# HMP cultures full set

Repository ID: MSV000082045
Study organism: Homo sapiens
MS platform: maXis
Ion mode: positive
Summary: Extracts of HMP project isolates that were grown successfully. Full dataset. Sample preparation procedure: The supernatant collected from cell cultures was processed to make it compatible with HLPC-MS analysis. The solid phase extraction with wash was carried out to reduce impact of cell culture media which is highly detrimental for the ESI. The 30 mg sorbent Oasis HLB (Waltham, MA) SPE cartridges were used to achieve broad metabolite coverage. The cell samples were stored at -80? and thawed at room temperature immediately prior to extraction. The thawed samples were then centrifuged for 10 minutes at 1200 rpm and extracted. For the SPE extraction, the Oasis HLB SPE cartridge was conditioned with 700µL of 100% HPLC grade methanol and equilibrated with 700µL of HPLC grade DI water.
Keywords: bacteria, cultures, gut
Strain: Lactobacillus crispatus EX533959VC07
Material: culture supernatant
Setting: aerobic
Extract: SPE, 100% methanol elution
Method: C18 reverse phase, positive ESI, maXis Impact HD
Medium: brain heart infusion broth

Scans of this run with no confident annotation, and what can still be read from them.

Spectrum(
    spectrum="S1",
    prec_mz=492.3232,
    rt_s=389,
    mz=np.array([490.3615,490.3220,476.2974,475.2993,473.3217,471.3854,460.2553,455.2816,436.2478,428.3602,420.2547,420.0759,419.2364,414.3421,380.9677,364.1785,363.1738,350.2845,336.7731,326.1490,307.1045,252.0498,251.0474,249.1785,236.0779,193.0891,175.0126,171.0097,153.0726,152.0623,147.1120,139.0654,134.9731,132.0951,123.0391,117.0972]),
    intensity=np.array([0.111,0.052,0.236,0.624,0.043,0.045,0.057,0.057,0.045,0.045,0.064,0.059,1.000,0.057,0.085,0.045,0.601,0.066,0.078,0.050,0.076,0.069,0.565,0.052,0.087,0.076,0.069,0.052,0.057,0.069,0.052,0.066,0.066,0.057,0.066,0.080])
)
Fragment formulas: 475.2993 C30H39N2O3+, 419.2364 C26H31N2O3+, 363.1738 C22H23N2O3+. Best ion formula, uncertain: C30H42N3O3+.

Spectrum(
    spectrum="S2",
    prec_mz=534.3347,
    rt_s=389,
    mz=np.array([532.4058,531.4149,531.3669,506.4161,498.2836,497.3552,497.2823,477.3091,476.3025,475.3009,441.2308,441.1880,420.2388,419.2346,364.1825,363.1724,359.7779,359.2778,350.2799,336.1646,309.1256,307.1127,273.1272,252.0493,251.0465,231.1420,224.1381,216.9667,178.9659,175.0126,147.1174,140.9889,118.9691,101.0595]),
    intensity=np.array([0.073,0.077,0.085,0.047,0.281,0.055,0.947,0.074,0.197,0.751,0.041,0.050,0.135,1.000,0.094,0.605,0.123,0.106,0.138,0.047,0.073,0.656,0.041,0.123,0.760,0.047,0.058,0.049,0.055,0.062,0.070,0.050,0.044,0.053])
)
Ion C30H49NO5P+, likely [M+NH4]+ of C30H45O5P; structure open.
Ranked candidates for C30H45O5P [M+NH4]+: CC(=O)OP(=O)(Oc1ccc(C(C)(C)C)cc1C(C)(C)C)Oc1ccc(C(C)(C)C)cc1C(C)(C)C (in silico) 0.22 | other 0.78

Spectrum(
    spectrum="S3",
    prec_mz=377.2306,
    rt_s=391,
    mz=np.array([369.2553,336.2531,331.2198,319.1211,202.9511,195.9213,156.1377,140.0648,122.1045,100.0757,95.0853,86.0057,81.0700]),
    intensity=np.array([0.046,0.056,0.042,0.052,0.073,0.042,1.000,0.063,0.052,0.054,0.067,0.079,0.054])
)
By mass alone: 95.0853 C7H11+, 81.0700 C6H9+.

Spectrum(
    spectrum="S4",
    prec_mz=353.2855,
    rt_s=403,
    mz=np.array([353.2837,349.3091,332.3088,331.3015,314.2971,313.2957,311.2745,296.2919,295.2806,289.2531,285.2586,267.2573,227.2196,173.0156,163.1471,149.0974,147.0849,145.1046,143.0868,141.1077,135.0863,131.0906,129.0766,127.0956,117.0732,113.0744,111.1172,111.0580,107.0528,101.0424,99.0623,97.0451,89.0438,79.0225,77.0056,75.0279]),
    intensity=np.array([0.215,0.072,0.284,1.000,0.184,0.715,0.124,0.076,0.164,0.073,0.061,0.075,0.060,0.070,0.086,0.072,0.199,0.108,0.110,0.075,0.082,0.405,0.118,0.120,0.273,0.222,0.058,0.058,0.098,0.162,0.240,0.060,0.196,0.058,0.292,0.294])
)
Neutral losses: C2H2O to 311.2745. By mass alone: 149.0974 C10H13O+, 143.0868 C11H11+, 111.1172 C8H15+.

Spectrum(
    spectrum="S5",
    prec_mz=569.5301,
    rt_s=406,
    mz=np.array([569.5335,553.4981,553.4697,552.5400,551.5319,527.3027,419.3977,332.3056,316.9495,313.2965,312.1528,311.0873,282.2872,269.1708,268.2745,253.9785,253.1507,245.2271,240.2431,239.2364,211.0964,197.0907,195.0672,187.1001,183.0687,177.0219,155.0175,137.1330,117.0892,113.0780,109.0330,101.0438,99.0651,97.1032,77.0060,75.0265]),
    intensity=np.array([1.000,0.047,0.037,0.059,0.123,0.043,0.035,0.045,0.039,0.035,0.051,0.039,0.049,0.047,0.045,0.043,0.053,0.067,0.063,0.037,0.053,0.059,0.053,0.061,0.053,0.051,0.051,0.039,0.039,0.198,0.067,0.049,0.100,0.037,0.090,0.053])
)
By mass alone: 137.1330 C10H17+.

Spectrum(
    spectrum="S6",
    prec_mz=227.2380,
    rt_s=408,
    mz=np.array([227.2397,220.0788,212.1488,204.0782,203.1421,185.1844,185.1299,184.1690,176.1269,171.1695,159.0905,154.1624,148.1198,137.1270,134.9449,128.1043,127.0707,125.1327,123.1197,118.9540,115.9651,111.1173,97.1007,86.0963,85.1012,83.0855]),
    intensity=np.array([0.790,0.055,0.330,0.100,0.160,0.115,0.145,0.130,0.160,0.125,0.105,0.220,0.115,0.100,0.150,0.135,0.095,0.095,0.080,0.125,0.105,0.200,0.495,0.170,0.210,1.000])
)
By mass alone: 125.1327 C9H17+, 111.1173 C8H15+, 97.1007 C7H13+, 85.1012 C6H13+, 83.0855 C6H11+.

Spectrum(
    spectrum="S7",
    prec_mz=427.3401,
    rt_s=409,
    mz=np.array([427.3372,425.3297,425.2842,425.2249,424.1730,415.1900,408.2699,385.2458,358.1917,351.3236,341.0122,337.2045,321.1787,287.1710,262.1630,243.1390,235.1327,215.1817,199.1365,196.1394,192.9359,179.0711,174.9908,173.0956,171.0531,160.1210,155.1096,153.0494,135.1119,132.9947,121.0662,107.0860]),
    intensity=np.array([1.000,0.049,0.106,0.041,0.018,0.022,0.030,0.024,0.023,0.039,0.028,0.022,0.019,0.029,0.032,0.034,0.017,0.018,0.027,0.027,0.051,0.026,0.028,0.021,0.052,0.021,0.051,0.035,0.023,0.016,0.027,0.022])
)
By mass alone: 121.0662 C8H9O+, 107.0860 C8H11+.

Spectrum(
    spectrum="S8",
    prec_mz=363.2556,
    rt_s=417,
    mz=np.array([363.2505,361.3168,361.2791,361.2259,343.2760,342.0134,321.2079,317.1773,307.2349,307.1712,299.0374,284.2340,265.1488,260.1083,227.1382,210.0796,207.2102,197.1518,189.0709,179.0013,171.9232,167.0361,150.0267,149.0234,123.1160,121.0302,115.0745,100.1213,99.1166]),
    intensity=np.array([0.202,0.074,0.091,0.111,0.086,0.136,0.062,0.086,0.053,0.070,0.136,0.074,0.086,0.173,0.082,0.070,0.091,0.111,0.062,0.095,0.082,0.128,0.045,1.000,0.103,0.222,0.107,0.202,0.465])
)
Tentatively Diheptyl phthalate, CCCCCCCOC(=O)c1ccccc1C(=O)OCCCCCCC or a related isomer (C22H34O4, [M+H]+). Likely class: Benzene and substituted derivatives.
Ranked candidates for C22H34O4 [M+H]+: Diheptyl phthalate, CCCCCCCOC(=O)c1ccccc1C(=O)OCCCCCCC 0.10 | Diisoheptyl phthalate, CC(C)CCCCOC(=O)c1ccccc1C(=O)OCCCCC(C)C 0.08 | 2-O-nonyl 1-O-pentyl benzene-1,2-dicarboxylate, CCCCCCCCCOC(=O)c1ccccc1C(=O)OCCCCC 0.07 | Hexyl octyl phthalate, CCCCCCCCOC(=O)c1ccccc1C(=O)OCCCCCC 0.05 | 2-tetradecoxycarbonylbenzoic acid, CCCCCCCCCCCCCCOC(=O)c1ccccc1C(=O)O 0.05 | other 0.65
